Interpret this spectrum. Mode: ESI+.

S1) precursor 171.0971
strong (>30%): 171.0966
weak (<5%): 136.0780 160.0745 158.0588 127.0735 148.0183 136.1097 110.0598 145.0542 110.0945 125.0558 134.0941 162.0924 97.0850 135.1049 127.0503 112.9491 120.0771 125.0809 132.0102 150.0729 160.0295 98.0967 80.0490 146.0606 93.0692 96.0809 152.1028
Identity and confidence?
Precursor loses C2H6O to 125.0558. Small ions: 98.0967 C6H12N+, 96.0809 C6H10N+. No confident formula. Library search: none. RT = 131 s

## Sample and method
Source: Homo sapiens
MS platform: maXis
Study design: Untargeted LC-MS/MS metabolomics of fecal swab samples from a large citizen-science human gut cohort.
Clinical group: unhealthy (not otherwise specified)
Extract: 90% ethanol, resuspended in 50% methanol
Material: feces
Study: AmericanGut3K dataset
